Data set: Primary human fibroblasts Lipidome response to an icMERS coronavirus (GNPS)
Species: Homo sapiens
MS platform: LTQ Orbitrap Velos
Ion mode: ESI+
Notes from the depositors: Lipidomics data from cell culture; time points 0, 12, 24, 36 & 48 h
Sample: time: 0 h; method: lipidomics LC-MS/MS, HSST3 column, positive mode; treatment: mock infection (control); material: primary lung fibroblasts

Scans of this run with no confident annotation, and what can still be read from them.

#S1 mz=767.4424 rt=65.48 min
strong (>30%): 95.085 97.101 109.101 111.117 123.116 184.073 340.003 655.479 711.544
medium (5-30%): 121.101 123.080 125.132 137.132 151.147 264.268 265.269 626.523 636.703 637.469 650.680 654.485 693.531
By mass alone: 137.132 C10H17+, 125.132 C9H17+, 123.116 C9H15+, 121.101 C9H13+, 111.117 C8H15+, 109.101 C8H13+, 97.101 C7H13+, 95.085 C7H11+.

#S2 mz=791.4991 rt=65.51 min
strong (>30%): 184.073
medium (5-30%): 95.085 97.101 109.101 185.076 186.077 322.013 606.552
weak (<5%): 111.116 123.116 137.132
By mass alone: 109.101 C8H13+, 97.101 C7H13+, 95.085 C7H11+.

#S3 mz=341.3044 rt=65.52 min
strong (>30%): 341.304 [C21H41O3+ precursor]
medium (5-30%): 95.085 [C7H11+] 97.101 [C7H13+] 109.101 [C8H13+] 123.117 [C9H15+] 285.278 [C18H37O2+ (loss of C3H4O)]
weak (<5%): 103.075 [C5H11O2+] 111.117 [C8H15+] 117.091 [C6H13O2+] 121.101 [C9H13+] 125.133 [C9H17+] 135.117 [C10H15+] 137.132 [C10H17+] 149.131 [C11H17+ (loss of C10H24O3)] 151.147 [C11H19+ (loss of C10H22O3)] 153.126 187.169 [C11H23O2+ (loss of C10H18O)] 201.184 215.200 [C13H27O2+ (loss of C8H14O)] 249.257 [C18H33+ (loss of C3H8O3)] 267.268 [C18H35O+ (loss of C3H6O2)] 324.985
Probably MG 18:0, C21H42O4, as [M+H-H2O]+. Confidence 0.83.

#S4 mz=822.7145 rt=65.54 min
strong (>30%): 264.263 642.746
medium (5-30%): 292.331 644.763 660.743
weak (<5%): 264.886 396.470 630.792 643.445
Ion formula C50H96NO7+; adduct and structure open. This scan alone may not settle the call. Some main peaks are unassigned, so the spectrum may be mixed.

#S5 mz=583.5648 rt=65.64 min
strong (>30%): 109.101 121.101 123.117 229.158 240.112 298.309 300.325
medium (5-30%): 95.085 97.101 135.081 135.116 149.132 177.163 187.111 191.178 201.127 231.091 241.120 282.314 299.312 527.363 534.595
By mass alone: 149.132 C11H17+, 135.116 C10H15+, 135.081 C9H11O+, 123.117 C9H15+, 121.101 C9H13+, 109.101 C8H13+, 97.101 C7H13+, 95.085 C7H11+.

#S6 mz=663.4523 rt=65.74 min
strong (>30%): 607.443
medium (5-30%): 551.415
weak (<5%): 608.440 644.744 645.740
Ion formula C42H64O4P+; adduct and structure open. This scan alone may not settle the call. Some main peaks are unassigned, so the spectrum may be mixed.

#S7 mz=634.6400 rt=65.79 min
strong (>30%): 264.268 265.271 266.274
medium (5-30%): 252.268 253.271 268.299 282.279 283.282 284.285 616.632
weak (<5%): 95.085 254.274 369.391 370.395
Ion formula probably C42H82NO2+. What was isolated is the M+2 isotope of that ion.

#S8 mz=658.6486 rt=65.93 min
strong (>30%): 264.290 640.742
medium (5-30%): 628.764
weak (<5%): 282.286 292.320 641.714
Ion formula C44H84NO2+; adduct and structure open. This scan alone may not settle the call. Some main peaks are unassigned, so the spectrum may be mixed.

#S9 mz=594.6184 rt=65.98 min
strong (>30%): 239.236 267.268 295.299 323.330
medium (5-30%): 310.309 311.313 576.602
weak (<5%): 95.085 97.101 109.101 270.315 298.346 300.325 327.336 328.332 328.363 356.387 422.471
Formula candidates: C39H80NO2+ 0.61. Assuming C39H80NO2+: fragment formulas: 323.330 C22H43O+, 310.309 C20H40NO+, 295.299 C20H39O+, 270.315 C18H40N+, 267.268 C18H35O+, 239.236 C16H31O+.

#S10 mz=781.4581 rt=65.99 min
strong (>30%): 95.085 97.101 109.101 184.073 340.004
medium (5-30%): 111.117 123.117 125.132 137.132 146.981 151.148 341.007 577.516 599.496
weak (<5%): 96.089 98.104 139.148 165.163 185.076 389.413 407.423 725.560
By mass alone: 151.148 C11H19+, 137.132 C10H17+, 125.132 C9H17+, 123.117 C9H15+, 111.117 C8H15+, 109.101 C8H13+, 97.101 C7H13+, 95.085 C7H11+.

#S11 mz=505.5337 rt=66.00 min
strong (>30%): 95.085 [C7H11+] 97.101 [C7H13+] 109.101 [C8H13+] 111.117 [C8H15+] 123.116 [C9H15+] 137.132 [C10H17+] 151.148 [C11H19+] 165.163 [C12H21+] 505.535 [C35H69O+ precursor]
medium (5-30%): 99.080 [C6H11O+] 108.044 125.132 [C9H17+] 141.127 [C9H17O+] 169.158 [C11H21O+] 193.194 [C14H25+] 211.205 [C14H27O+] 236.236 237.240 292.301 295.299 [C20H39O+] 332.332 335.341
C35H69O+; most likely C35H68O as [M+H]+. No structure assigned. Confidence 0.88.
Structure candidates for C35H68O [M+H]+, most likely first: pentatriacont-26-en-2-one, CCCCCCCCC=CCCCCCCCCCCCCCCCCCCCCCCCC(C)=O (0.07); pentatriacont-9-en-18-one, CCCCCCCCC=CCCCCCCCC(=O)CCCCCCCCCCCCCCCCC (0.06); not listed (0.87)

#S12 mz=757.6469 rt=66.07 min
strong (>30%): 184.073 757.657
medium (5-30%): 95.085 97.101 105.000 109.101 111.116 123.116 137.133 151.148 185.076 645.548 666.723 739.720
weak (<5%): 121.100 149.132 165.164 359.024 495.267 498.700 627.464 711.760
By mass alone: 151.148 C11H19+, 123.116 C9H15+, 111.116 C8H15+, 109.101 C8H13+, 97.101 C7H13+, 95.085 C7H11+.

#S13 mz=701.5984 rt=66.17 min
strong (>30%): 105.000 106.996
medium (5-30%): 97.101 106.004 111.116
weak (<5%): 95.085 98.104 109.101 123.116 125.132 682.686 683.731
By mass alone: 111.116 C8H15+, 97.101 C7H13+.

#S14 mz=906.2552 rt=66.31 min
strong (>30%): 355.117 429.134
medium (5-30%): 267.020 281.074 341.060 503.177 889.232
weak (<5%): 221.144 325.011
Reads as siloxane background ion. This scan alone may not settle the call. Confidence 0.93.

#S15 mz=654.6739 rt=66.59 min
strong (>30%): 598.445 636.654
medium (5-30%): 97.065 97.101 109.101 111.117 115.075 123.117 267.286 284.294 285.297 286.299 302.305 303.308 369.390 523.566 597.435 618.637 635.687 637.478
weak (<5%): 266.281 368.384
Ion formula probably C42H88NO3+.

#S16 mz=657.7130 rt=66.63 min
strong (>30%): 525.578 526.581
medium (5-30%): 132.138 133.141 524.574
Reads as inorganic or metal-containing ion. Confidence 0.80.

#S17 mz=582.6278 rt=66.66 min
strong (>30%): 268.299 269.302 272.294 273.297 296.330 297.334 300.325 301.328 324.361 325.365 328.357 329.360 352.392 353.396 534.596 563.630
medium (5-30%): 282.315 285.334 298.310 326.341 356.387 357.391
No annotation.

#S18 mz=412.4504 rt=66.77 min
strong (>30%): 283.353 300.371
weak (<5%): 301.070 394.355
Ion formula C27H58NO+; adduct and structure open. This scan alone may not settle the call. Some main peaks are unassigned, so the spectrum may be mixed.

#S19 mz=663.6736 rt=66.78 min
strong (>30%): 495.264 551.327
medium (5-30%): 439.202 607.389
Ion formula probably C43H87N2O2+. Another ion of the same compound would help confirm this. Some main peaks are unassigned, so the spectrum may be mixed.

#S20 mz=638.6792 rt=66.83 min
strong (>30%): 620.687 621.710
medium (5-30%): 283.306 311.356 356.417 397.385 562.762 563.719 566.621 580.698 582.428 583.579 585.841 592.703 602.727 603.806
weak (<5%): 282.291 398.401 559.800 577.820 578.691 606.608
Ion formula probably C42H88NO2+.

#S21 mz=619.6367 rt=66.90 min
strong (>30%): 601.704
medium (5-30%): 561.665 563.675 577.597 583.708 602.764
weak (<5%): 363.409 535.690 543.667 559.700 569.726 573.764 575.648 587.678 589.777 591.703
Ion formula C42H83O2+; adduct and structure open. This scan alone may not settle the call.

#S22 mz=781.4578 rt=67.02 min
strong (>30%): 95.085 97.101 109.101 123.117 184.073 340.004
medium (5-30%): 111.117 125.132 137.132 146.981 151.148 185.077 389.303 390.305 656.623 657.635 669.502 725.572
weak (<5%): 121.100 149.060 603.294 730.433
By mass alone: 151.148 C11H19+, 137.132 C10H17+, 125.132 C9H17+, 123.117 C9H15+, 111.117 C8H15+, 109.101 C8H13+, 97.101 C7H13+, 95.085 C7H11+.
